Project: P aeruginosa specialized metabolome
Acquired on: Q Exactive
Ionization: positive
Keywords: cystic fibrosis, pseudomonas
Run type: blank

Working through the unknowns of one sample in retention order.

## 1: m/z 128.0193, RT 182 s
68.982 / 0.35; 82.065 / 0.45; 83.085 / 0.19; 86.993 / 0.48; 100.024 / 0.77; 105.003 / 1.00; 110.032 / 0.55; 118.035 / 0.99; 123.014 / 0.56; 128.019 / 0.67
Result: Probably not a sample metabolite as such: magnesium adduct ion, MgC3H6NO3+. Estimated probability 0.67.

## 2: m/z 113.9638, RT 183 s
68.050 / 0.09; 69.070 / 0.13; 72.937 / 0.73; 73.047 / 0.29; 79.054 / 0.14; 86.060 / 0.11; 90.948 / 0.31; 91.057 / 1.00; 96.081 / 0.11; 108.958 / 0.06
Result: Unassigned.

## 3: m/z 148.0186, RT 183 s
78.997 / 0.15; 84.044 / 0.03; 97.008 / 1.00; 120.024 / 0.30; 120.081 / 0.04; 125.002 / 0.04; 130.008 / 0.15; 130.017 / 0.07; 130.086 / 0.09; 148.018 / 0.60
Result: Mass differences fit H2O to 130.008, CO to 120.024.

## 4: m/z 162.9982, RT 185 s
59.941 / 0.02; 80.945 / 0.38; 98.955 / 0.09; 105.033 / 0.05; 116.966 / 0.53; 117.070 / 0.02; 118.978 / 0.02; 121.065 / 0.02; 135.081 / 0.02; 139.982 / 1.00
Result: Reads as inorganic or metal-containing ion. Estimated probability 0.80.

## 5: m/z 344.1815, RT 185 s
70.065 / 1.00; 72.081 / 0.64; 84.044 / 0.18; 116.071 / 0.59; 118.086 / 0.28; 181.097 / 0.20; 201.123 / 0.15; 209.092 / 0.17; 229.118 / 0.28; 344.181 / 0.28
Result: Tentatively Glu-Val-Pro, CC(C)C(NC(=O)C(N)CCC(=O)O)C(=O)N1CCCC1C(=O)O or a related isomer (C15H25N3O6, [M+H]+). Class: Carboxylic acids and derivatives. Estimated probability 0.58.
Structure candidates for C15H25N3O6 [M+H]+, most likely first: Glu-Val-Pro, CC(C)C(NC(=O)C(N)CCC(=O)O)C(=O)N1CCCC1C(=O)O 0.58 | Val-Glu-Pro, CC(C)C(N)C(=O)NC(CCC(=O)O)C(=O)N1CCCC1C(=O)O 0.04 | Pro-Glu-Val, CC(C)C(NC(=O)C(CCC(=O)O)NC(=O)C1CCCN1)C(=O)O 0.04 | something else 0.34
Annotated peaks: m/z 344.181 precursor | m/z 229.118 C10H17N2O4+ loss of C5H9NO2 | m/z 209.092 C10H13N2O3+ loss of C5H13NO3 | m/z 201.123 C9H17N2O3+ loss of C6H9NO3 | m/z 181.097 C9H13N2O2+ loss of C6H13NO4 | m/z 118.086 C5H12NO2+ | m/z 116.071 C5H10NO2+ | m/z 84.044 C4H6NO+ | m/z 72.081 C4H10N+ | m/z 70.065 C4H8N+

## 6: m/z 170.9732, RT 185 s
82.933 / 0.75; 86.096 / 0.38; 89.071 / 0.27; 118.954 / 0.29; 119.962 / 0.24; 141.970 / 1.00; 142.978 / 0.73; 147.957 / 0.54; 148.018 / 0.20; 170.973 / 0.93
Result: Probably not a sample metabolite as such: chromium adduct ion, CrC3H4N4Na+. Estimated probability 0.66.

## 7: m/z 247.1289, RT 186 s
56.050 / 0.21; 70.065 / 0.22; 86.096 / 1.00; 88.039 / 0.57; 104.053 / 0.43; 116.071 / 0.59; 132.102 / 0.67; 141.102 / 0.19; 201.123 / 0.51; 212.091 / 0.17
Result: Tentatively Asp-Ile, CCC(C)C(NC(=O)C(N)CC(=O)O)C(=O)O or a related isomer (C10H18N2O5, [M+H]+). Class: Carboxylic acids and derivatives. Estimated probability 0.63.
Structure candidates for C10H18N2O5 [M+H]+, most likely first: Asp-Ile, CCC(C)C(NC(=O)C(N)CC(=O)O)C(=O)O 0.63 | aspartylleucine, CC(C)CC(NC(=O)C(N)CC(=O)O)C(=O)O 0.11 | something else 0.26
Annotated peaks: m/z 212.091 C10H14NO4+ loss of H2O + NH3 | m/z 201.123 C9H17N2O3+ loss of CH2O2 | m/z 141.102 C7H13N2O+ loss of C3H6O4 | m/z 132.102 C6H14NO2+ loss of C4H5NO3 | m/z 116.071 C5H10NO2+ loss of C5H9NO3 | m/z 88.039 C3H6NO2+ loss of C7H13NO3 | m/z 86.096 C5H12N+ loss of C5H7NO5 | m/z 70.065 C4H8N+ loss of C6H11NO5 | m/z 56.050 C3H6N+ loss of C7H13NO5

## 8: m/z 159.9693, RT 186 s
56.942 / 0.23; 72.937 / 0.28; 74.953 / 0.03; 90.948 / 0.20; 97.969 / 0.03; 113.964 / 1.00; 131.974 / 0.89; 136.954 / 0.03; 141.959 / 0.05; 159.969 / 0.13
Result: Reads as inorganic or metal-containing ion. Estimated probability 0.80.

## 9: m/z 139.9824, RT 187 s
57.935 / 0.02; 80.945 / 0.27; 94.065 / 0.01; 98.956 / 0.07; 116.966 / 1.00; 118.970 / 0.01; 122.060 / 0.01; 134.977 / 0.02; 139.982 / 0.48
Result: Reads as inorganic or metal-containing ion. Estimated probability 0.80.

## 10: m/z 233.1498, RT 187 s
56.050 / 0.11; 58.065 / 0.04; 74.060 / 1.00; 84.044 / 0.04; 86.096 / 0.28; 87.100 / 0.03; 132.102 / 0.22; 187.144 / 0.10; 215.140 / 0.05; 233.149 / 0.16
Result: C10H21N2O4+; most likely C10H20N2O4 as [M+H]+. No structure assigned. Class: Carboxylic acids and derivatives. Estimated probability 0.99.
Structure candidates for C10H20N2O4 [M+H]+, most likely first: Threonylleucine, CC(C)CC(NC(=O)C(N)C(C)O)C(=O)O 0.30 | Thr-Ile, CCC(C)C(NC(=O)C(N)C(C)O)C(=O)O 0.10 | something else 0.60
Annotated peaks: m/z 233.149 precursor | m/z 215.140 C10H19N2O3+ loss of H2O | m/z 187.144 C9H19N2O2+ loss of CH2O2 | m/z 132.102 C6H14NO2+ loss of C4H7NO2 | m/z 86.096 C5H12N+ loss of C5H9NO4 | m/z 74.060 C3H8NO+ loss of C7H13NO3 | m/z 56.050 C3H6N+ loss of C7H15NO4

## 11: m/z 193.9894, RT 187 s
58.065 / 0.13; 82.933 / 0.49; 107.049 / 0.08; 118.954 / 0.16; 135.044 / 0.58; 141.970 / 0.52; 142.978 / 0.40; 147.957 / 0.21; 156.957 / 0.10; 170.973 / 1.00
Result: Reads as inorganic or metal-containing ion. Estimated probability 0.80.

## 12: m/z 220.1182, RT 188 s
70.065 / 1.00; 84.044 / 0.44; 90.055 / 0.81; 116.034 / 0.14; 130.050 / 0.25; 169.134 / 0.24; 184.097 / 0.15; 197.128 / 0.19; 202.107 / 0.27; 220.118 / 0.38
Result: Likely pantothenic acid, CC(C)(CO)C(O)C(=O)NCCC(=O)O (C9H17NO5, [M+H]+). Estimated probability 0.80.
Structure candidates for C9H17NO5 [M+H]+, most likely first: pantothenic acid, CC(C)(CO)C(O)C(=O)NCCC(=O)O 0.80 | 3-[(2,4-dihydroxy-4-methylpentanoyl)amino]propanoic acid, CC(C)(O)CC(O)C(=O)NCCC(=O)O 0.06 | something else 0.14
Annotated peaks: m/z 220.118 precursor | m/z 202.107 C9H16NO4+ loss of H2O | m/z 184.097 C9H14NO3+ loss of 2 H2O | m/z 130.050 C5H8NO3+ loss of C4H10O2 | m/z 116.034 C4H6NO3+ (*C(=O)NCCC(=O)O) | m/z 90.055 C3H8NO2+ loss of C6H10O3 | m/z 84.044 C4H6NO+ loss of C5H12O4 | m/z 70.065 C4H8N+ loss of C5H10O5

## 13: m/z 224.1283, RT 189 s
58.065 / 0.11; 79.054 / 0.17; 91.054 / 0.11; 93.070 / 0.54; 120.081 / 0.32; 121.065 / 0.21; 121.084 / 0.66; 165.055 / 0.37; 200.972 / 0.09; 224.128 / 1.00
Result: Ion formula probably C12H18NO3+. Estimated probability 0.82.
Annotated peaks: m/z 224.128 precursor | m/z 165.055 C9H9O3+ loss of C3H9N | m/z 121.065 C8H9O+ loss of C4H9NO2 | m/z 120.081 C8H10N+ loss of C4H8O3 | m/z 93.070 C7H9+ loss of C5H9NO3 | m/z 91.054 C7H7+ loss of C5H11NO3 | m/z 79.054 C6H7+ loss of C6H11NO3 | m/z 58.065 C3H8N+ loss of C9H10O3

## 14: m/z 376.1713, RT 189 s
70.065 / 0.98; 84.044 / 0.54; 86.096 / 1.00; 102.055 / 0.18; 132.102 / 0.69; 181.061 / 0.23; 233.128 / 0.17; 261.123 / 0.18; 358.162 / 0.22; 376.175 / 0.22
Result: Tentatively Glu-Asp-Ile, CCC(C)C(NC(=O)C(CC(=O)O)NC(=O)C(N)CCC(=O)O)C(=O)O or a related isomer (C15H25N3O8, [M+H]+). Estimated probability 0.52.
Structure candidates for C15H25N3O8 [M+H]+, most likely first: Glu-Asp-Ile, CCC(C)C(NC(=O)C(CC(=O)O)NC(=O)C(N)CCC(=O)O)C(=O)O 0.26 | Glu-Asp-Leu, CC(C)CC(NC(=O)C(CC(=O)O)NC(=O)C(N)CCC(=O)O)C(=O)O 0.05 | something else 0.69
Annotated peaks: m/z 376.175 precursor | m/z 261.123 C14H17N2O3+ loss of CH9NO5 | m/z 233.128 C13H17N2O2+ loss of C2H9NO6 | m/z 181.061 C8H9N2O3+ loss of C7H17NO5 | m/z 132.102 C6H14NO2+ | m/z 102.055 C4H8NO2+ | m/z 86.096 C5H12N+ | m/z 84.044 C4H6NO+ | m/z 70.065 C4H8N+

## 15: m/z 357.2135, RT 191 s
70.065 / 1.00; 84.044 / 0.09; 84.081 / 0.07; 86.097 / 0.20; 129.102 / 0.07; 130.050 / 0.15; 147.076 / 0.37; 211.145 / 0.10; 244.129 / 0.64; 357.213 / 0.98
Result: Tentatively Ile-Pro-Gln, CCC(C)C(N)C(=O)N1CCCC1C(=O)NC(CCC(N)=O)C(=O)O or a related isomer (C16H28N4O5, [M+H]+). Estimated probability 0.53.
Structure candidates for C16H28N4O5 [M+H]+, most likely first: Leu-Pro-Gln, CC(C)CC(N)C(=O)N1CCCC1C(=O)NC(CCC(N)=O)C(=O)O 0.24 | Ile-Pro-Gln, CCC(C)C(N)C(=O)N1CCCC1C(=O)NC(CCC(N)=O)C(=O)O 0.15 | something else 0.61
Annotated peaks: m/z 357.213 precursor | m/z 244.129 C10H18N3O4+ loss of C6H11NO | m/z 211.145 C11H19N2O2+ loss of C5H10N2O3 | m/z 147.076 C5H11N2O3+ | m/z 130.050 C5H8NO3+ | m/z 129.102 C6H13N2O+ | m/z 86.097 C5H12N+ | m/z 84.081 C5H10N+ | m/z 84.044 C4H6NO+ | m/z 70.065 C4H8N+

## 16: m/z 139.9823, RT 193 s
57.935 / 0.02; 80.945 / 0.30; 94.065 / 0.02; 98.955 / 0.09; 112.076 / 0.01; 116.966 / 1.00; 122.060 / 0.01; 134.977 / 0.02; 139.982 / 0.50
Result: Reads as inorganic or metal-containing ion. Estimated probability 0.80.

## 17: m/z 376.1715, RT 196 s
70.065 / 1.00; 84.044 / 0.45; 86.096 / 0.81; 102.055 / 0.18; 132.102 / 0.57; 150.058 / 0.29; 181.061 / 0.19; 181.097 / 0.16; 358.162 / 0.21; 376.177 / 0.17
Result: Tentatively Glu-Asp-Ile, CCC(C)C(NC(=O)C(CC(=O)O)NC(=O)C(N)CCC(=O)O)C(=O)O or a related isomer (C15H25N3O8, [M+H]+). Class: Polypeptides. Estimated probability 0.52.
Structure candidates for C15H25N3O8 [M+H]+, most likely first: Glu-Asp-Ile, CCC(C)C(NC(=O)C(CC(=O)O)NC(=O)C(N)CCC(=O)O)C(=O)O 0.26 | Glu-Asp-Leu, CC(C)CC(NC(=O)C(CC(=O)O)NC(=O)C(N)CCC(=O)O)C(=O)O 0.05 | something else 0.69
Annotated peaks: m/z 181.097 C9H13N2O2+ loss of C6H13NO6 | m/z 181.061 C8H9N2O3+ loss of C7H17NO5 | m/z 132.102 C6H14NO2+ | m/z 102.055 C4H8NO2+ | m/z 86.096 C5H12N+ | m/z 84.044 C4H6NO+ | m/z 70.065 C4H8N+

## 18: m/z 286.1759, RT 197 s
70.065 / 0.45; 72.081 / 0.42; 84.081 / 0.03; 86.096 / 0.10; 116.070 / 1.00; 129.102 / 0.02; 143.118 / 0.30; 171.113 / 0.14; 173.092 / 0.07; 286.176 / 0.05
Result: Tentatively Ala-Val-Pro, CC(N)C(=O)NC(C(=O)N1CCCC1C(=O)O)C(C)C or a related isomer (C13H23N3O4, [M+H]+). Class: Carboxylic acids and derivatives. Estimated probability 0.52.
Structure candidates for C13H23N3O4 [M+H]+, most likely first: Ala-Val-Pro, CC(N)C(=O)NC(C(=O)N1CCCC1C(=O)O)C(C)C 0.52 | Val-Ala-Pro, CC(NC(=O)C(N)C(C)C)C(=O)N1CCCC1C(=O)O 0.04 | CC(C)CC(N)C(=O)NCC(=O)N1CCCC1C(=O)O 0.04 | something else 0.40
Annotated peaks: m/z 286.176 precursor | m/z 173.092 C7H13N2O3+ loss of C6H11NO | m/z 171.113 C8H15N2O2+ loss of C5H9NO2 | m/z 143.118 C7H15N2O+ loss of C6H9NO3 | m/z 116.070 C5H10NO2+ loss of C8H14N2O2 | m/z 86.096 C5H12N+ | m/z 72.081 C4H10N+ | m/z 70.065 C4H8N+

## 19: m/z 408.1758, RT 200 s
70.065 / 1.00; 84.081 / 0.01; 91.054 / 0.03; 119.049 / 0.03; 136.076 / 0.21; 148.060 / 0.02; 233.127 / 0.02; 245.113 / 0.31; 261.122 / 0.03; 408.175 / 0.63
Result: Likely Tyr-Pro-Glu, NC(Cc1ccc(O)cc1)C(=O)N1CCCC1C(=O)NC(CCC(=O)O)C(=O)O or a close isomer (C19H25N3O7, [M+H]+). Class: Polypeptides. Estimated probability 0.77.
Structure candidates for C19H25N3O7 [M+H]+, most likely first: Tyr-Pro-Glu, NC(Cc1ccc(O)cc1)C(=O)N1CCCC1C(=O)NC(CCC(=O)O)C(=O)O 0.77 | something else 0.23
Annotated peaks: m/z 408.175 precursor | m/z 245.113 C10H17N2O5+ loss of C9H9NO2 | m/z 136.076 C8H10NO+ | m/z 70.065 C4H8N+

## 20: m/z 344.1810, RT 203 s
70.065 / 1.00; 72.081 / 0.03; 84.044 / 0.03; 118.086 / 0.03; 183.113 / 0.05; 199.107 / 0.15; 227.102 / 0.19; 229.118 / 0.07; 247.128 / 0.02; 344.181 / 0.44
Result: Tentatively Pro-Glu-Val, CC(C)C(NC(=O)C(CCC(=O)O)NC(=O)C1CCCN1)C(=O)O or a related isomer (C15H25N3O6, [M+H]+). Class: Carboxylic acids and derivatives. Estimated probability 0.68.
Structure candidates for C15H25N3O6 [M+H]+, most likely first: Pro-Glu-Val, CC(C)C(NC(=O)C(CCC(=O)O)NC(=O)C1CCCN1)C(=O)O 0.68 | something else 0.32
Annotated peaks: m/z 344.181 precursor | m/z 229.118 C10H17N2O4+ loss of C5H9NO2 | m/z 227.102 C10H15N2O4+ loss of C5H11NO2 | m/z 199.107 C9H15N2O3+ loss of C6H11NO3 | m/z 183.113 C9H15N2O2+ loss of C6H11NO4 | m/z 70.065 C4H8N+

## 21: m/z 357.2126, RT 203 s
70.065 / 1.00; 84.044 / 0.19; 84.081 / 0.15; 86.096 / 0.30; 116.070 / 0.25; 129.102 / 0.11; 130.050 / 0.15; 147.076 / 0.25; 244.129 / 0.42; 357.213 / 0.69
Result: Tentatively Ile-Pro-Gln, CCC(C)C(N)C(=O)N1CCCC1C(=O)NC(CCC(N)=O)C(=O)O or a related isomer (C16H28N4O5, [M+H]+). Estimated probability 0.52.
Structure candidates for C16H28N4O5 [M+H]+, most likely first: Leu-Pro-Gln, CC(C)CC(N)C(=O)N1CCCC1C(=O)NC(CCC(N)=O)C(=O)O 0.15 | Ile-Pro-Gln, CCC(C)C(N)C(=O)N1CCCC1C(=O)NC(CCC(N)=O)C(=O)O 0.12 | something else 0.73
Annotated peaks: m/z 357.213 precursor | m/z 244.129 C10H18N3O4+ loss of C6H11NO | m/z 147.076 C5H11N2O3+ | m/z 130.050 C5H8NO3+ | m/z 129.102 C6H13N2O+ | m/z 116.070 C5H10NO2+ | m/z 86.096 C5H12N+ | m/z 84.081 C5H10N+ | m/z 84.044 C4H6NO+ | m/z 70.065 C4H8N+

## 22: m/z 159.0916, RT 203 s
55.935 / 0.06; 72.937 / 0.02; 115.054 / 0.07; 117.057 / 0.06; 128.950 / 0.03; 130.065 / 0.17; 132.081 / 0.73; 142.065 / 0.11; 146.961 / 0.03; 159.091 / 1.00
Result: C10H11N2+; most likely C10H10N2 as [M+H]+. No structure assigned. Estimated probability 0.81.
Annotated peaks: m/z 159.091 precursor | m/z 142.065 C10H8N+ loss of NH3 | m/z 132.081 C9H10N+ loss of HCN | m/z 130.065 C9H8N+ loss of CH3N | m/z 115.054 C9H7+ loss of CH4N2

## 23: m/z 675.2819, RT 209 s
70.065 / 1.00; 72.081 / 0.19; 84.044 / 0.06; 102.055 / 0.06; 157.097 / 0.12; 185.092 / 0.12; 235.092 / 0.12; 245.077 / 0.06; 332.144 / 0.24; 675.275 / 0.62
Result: By mass alone: 157.097 C7H13N2O2+, 102.055 C4H8NO2+, 84.044 C4H6NO+, 72.081 C4H10N+, 70.065 C4H8N+.

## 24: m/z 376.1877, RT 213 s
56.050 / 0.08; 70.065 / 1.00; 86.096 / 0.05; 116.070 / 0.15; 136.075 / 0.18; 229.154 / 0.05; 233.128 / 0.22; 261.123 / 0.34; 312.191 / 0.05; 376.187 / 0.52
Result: Tentative formulas, best first: C19H26N3O5+, score 0.70. If right, neutral C19H25N3O5, [M+H]+. Assuming C19H26N3O5+: assigned ions: 261.123 C14H17N2O3+, 233.128 C13H17N2O2+, 229.154 C11H21N2O3+, 136.075 C8H10NO+, 116.070 C5H10NO2+, 86.096 C5H12N+, 70.065 C4H8N+, 56.050 C3H6N+.

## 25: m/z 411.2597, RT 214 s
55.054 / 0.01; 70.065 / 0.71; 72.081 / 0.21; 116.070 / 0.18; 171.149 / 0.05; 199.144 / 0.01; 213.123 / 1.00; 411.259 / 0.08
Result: Likely CC(C)C(N)C(=O)NC(C(=O)N1CCCC1C(=O)N1CCCC1C(=O)O)C(C)C or a close isomer (C20H34N4O5, [M+H]+). Class: Polypeptides. Estimated probability 0.75.
Structure candidates for C20H34N4O5 [M+H]+, most likely first: CC(C)C(N)C(=O)NC(C(=O)N1CCCC1C(=O)N1CCCC1C(=O)O)C(C)C 0.75 | something else 0.25
Annotated peaks: m/z 411.259 precursor | m/z 213.123 C10H17N2O3+ loss of C10H18N2O2 | m/z 171.149 C9H19N2O+ | m/z 116.070 C5H10NO2+ | m/z 72.081 C4H10N+ | m/z 70.065 C4H8N+

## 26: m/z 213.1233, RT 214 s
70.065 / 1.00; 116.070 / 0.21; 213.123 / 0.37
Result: Likely Pro-Pro, O=C(O)C1CCCN1C(=O)C1CCCN1 or a close isomer (C10H16N2O3, [M+H]+). Class: Carboxylic acids and derivatives. Estimated probability 0.75.
Structure candidates for C10H16N2O3 [M+H]+, most likely first: Pro-Pro, O=C(O)C1CCCN1C(=O)C1CCCN1 0.75 | something else 0.25
Annotated peaks: m/z 213.123 precursor | m/z 116.070 C5H10NO2+ loss of C5H7NO | m/z 70.065 C4H8N+ loss of C6H9NO3

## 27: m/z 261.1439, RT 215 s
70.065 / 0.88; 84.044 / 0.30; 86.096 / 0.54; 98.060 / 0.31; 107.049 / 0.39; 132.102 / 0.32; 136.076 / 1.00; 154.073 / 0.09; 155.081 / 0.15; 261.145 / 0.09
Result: Tentatively gamma-Glutamylleucine, CC(C)CC(NC(=O)CCC(N)C(=O)O)C(=O)O or a related isomer (C11H20N2O5, [M+H]+). Class: Carboxylic acids and derivatives. Estimated probability 0.67.
Structure candidates for C11H20N2O5 [M+H]+, most likely first: gamma-Glutamylleucine, CC(C)CC(NC(=O)CCC(N)C(=O)O)C(=O)O 0.22 | gamma-Glu-Ile, CCC(C)C(NC(=O)CCC(N)C(=O)O)C(=O)O 0.05 | something else 0.73
Annotated peaks: m/z 261.145 precursor | m/z 155.081 C7H11N2O2+ loss of C4H10O3 | m/z 136.076 C8H10NO+ loss of C3H11NO4 | m/z 132.102 C6H14NO2+ loss of C5H7NO3 | m/z 107.049 C7H7O+ loss of C4H14N2O4 | m/z 98.060 C5H8NO+ loss of C6H13NO4 | m/z 86.096 C5H12N+ loss of C6H9NO5 | m/z 84.044 C4H6NO+ loss of C7H15NO4 | m/z 70.065 C4H8N+ loss of C7H13NO5

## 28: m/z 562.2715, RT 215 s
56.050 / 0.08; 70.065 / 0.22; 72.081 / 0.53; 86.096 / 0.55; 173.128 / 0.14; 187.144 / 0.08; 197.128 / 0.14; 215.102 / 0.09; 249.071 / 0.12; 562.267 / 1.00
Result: Tentative formulas, best first: C23H40N5O11+, score 0.29. By mass alone: 173.128 C8H17N2O2+, 86.096 C5H12N+, 72.081 C4H10N+, 70.065 C4H8N+, 56.050 C3H6N+.

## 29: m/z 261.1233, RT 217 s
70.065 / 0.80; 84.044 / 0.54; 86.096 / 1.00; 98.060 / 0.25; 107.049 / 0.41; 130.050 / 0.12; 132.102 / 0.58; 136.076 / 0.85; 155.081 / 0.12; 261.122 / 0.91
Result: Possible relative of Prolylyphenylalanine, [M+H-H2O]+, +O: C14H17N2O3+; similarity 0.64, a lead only. Tentative formulas, best first: C14H17N2O3+, score 0.80. Assuming C14H17N2O3+: peaks explained: 155.081 C7H11N2O2+, 136.076 C8H10NO+, 130.050 C5H8NO3+, 107.049 C7H7O+, 98.060 C5H8NO+, 86.096 C5H12N+, 84.044 C4H6NO+, 70.065 C4H8N+.

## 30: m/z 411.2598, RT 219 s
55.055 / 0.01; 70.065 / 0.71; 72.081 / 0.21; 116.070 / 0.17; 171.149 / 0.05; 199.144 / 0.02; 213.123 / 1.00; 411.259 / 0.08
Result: Likely CC(C)C(N)C(=O)NC(C(=O)N1CCCC1C(=O)N1CCCC1C(=O)O)C(C)C or a close isomer (C20H34N4O5, [M+H]+). Estimated probability 0.75.
Structure candidates for C20H34N4O5 [M+H]+, most likely first: CC(C)C(N)C(=O)NC(C(=O)N1CCCC1C(=O)N1CCCC1C(=O)O)C(C)C 0.75 | something else 0.25
Annotated peaks: m/z 411.259 precursor | m/z 213.123 C10H17N2O3+ loss of C10H18N2O2 | m/z 171.149 C9H19N2O+ | m/z 116.070 C5H10NO2+ | m/z 72.081 C4H10N+ | m/z 70.065 C4H8N+

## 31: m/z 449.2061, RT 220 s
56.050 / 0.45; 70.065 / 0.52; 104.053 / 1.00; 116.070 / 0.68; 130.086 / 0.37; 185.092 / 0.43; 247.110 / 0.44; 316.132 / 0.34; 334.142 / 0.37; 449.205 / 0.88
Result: Tentatively CSCCC(NC(=O)C(NC(=O)C(N)C(C)O)C(C)O)C(=O)N1CCCC1C(=O)O or a related isomer (C18H32N4O7S, [M+H]+). Class: Carboxylic acids and derivatives. Estimated probability 0.55.
Structure candidates for C18H32N4O7S [M+H]+, most likely first: CSCCC(NC(=O)C(NC(=O)C(N)C(C)O)C(C)O)C(=O)N1CCCC1C(=O)O 0.55 | something else 0.45
Annotated peaks: m/z 449.205 precursor | m/z 334.142 C13H24N3O5S+ loss of C5H9NO2 | m/z 316.132 C13H22N3O4S+ loss of C5H11NO3 | m/z 247.110 C10H19N2O3S+ | m/z 185.092 C8H13N2O3+ | m/z 130.086 C6H12NO2+ | m/z 116.070 C5H10NO2+ | m/z 104.053 C4H10NS+ | m/z 70.065 C4H8N+ | m/z 56.050 C3H6N+

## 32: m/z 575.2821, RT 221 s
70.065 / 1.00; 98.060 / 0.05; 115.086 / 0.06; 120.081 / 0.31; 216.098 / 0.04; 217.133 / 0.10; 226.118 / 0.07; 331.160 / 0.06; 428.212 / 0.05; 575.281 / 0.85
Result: Likely NC(=O)CCC(NC(=O)C1CCCN1C(=O)C1CCCN1C(=O)C(N)Cc1ccccc1)C(=O)NC(CO)C(=O)O or a close isomer (C27H38N6O8, [M+H]+). Class: Polypeptides. Estimated probability 0.73.
Structure candidates for C27H38N6O8 [M+H]+, most likely first: NC(=O)CCC(NC(=O)C1CCCN1C(=O)C1CCCN1C(=O)C(N)Cc1ccccc1)C(=O)NC(CO)C(=O)O 0.73 | something else 0.27
Annotated peaks: m/z 575.281 precursor | m/z 331.160 C13H23N4O6+ | m/z 226.118 C10H16N3O3+ | m/z 217.133 C13H17N2O+ | m/z 216.098 C8H14N3O4+ | m/z 120.081 C8H10N+ | m/z 115.086 C5H11N2O+ | m/z 98.060 C5H8NO+ | m/z 70.065 C4H8N+

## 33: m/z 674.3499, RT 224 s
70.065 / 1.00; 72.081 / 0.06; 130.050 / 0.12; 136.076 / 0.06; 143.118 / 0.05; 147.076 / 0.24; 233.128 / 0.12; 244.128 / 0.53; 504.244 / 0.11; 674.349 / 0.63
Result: C30H49N7NaO9+; most likely C30H49N7O9 as [M+Na]+. No structure assigned. This ion alone may not settle the call. Estimated probability 0.86.
Annotated peaks: m/z 674.349 precursor | m/z 233.128 C13H17N2O2+ | m/z 147.076 C5H11N2O3+ | m/z 143.118 C7H15N2O+ | m/z 136.076 C8H10NO+ | m/z 130.050 C5H8NO3+ | m/z 72.081 C4H10N+ | m/z 70.065 C4H8N+

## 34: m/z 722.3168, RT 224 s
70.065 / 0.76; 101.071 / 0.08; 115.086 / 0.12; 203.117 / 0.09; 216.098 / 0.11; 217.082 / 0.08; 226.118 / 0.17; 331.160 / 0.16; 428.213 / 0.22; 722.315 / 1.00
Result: C32H48N7O10S+; most likely C32H47N7O10S as [M+H]+. No structure assigned. Class: Polypeptides. Estimated probability 0.88.
Structure candidates for C32H47N7O10S [M+H]+, most likely first: CS(=O)CCC(N)C(=O)NC(Cc1ccccc1)C(=O)N1CCCC1C(=O)N1CCCC1C(=O)NC(CCC(N)=O)C(=O)NC(CO)C(=O)O (in silico) 0.19 | something else 0.81
Annotated peaks: m/z 722.315 precursor | m/z 226.118 C10H16N3O3+ | m/z 217.082 C8H13N2O5+ | m/z 216.098 C8H14N3O4+ | m/z 203.117 C12H15N2O+ | m/z 115.086 C5H11N2O+ | m/z 101.071 C4H9N2O+ | m/z 70.065 C4H8N+
